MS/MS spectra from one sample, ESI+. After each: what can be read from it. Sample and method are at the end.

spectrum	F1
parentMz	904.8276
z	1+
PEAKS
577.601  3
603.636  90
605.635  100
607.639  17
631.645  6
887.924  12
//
Ion formula C57H110NO6+; adduct and structure open. A better scan would help confirm this. Retention 4304 s.

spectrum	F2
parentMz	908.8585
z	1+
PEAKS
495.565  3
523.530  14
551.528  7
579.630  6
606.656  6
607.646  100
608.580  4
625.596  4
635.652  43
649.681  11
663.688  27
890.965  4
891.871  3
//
Ion formula C57H114NO6+; adduct and structure open. Retention 4378 s.

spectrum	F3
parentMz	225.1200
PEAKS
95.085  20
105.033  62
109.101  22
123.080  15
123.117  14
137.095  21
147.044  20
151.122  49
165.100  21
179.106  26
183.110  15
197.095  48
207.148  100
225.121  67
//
Losses from the precursor: C2H2O to 183.110, C2H4O2 to 165.100. Low-mass fragments fit 95.085 C7H11+. No formula scored well. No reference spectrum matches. Retention 4673 s.

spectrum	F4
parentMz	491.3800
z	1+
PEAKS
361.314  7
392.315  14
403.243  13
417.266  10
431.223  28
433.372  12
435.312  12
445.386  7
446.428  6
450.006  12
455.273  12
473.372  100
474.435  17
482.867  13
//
Tentative formulas, best first: C29H51N2O4+, score 0.55. If right, neutral C29H50N2O4, [M+H]+. Under C29H51N2O4+: main product ions: 473.372 C29H49N2O3+, 392.315 C24H42NO3+. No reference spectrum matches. Retention 4784 s.

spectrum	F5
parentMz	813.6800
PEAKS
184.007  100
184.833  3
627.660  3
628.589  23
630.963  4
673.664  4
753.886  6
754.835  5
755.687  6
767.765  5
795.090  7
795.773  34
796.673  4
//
Ion formula probably C47H94N2O6P+. Confidence 0.54. Retention 5000 s.

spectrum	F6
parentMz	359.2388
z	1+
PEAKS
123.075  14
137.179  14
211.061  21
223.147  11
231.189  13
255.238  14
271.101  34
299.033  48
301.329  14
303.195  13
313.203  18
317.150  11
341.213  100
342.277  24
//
No formula scored well. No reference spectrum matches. Retention 5037 s.

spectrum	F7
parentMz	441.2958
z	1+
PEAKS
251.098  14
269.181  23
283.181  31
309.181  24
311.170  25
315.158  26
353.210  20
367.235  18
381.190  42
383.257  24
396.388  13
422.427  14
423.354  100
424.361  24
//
Ion formula C26H42NaO4+; adduct and structure open. Another ion of the same compound would help confirm this. Retention 5041 s.

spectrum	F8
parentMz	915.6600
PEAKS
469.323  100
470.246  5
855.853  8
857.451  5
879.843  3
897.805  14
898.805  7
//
Ion formula probably C56H92NaO8+. A better scan would help confirm this. Some main peaks are unassigned, so the spectrum may be mixed. Retention 5070 s.

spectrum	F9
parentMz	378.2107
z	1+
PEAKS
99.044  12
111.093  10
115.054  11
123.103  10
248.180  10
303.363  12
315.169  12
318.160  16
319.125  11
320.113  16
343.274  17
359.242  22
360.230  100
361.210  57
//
Low-mass fragments fit 115.054 C9H7+, 99.044 C5H7O2+. No formula scored well. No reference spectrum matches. Retention 5112 s.

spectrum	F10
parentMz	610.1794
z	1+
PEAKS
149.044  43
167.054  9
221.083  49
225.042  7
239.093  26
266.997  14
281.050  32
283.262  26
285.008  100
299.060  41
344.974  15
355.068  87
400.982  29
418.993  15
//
Low-mass fragments fit 149.044 C5H9O5+. No formula scored well. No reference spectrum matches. Retention 5162 s.

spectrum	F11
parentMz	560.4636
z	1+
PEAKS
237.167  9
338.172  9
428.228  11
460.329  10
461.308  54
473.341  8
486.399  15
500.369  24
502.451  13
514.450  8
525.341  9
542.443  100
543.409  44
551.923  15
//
Ion formula probably C35H62NO4+. A better scan would help confirm this. Some main peaks are unassigned, so the spectrum may be mixed. Retention 5208 s.

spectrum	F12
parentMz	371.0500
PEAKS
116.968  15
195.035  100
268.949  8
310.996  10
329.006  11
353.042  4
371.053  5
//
Tentative formulas, best first: C15H16FN2O4S2+, score 0.36. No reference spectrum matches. Retention 5216 s.

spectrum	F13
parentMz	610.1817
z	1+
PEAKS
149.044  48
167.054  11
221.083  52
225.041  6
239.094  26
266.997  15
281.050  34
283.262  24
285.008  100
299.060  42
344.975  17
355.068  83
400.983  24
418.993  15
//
Low-mass fragments fit 149.044 C5H9O5+. No formula scored well. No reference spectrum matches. Retention 5357 s.

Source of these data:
Sample origin: Mus musculus
MS platform: LTQ Orbitrap Velos
Time: 7 days
Material: lung
Method: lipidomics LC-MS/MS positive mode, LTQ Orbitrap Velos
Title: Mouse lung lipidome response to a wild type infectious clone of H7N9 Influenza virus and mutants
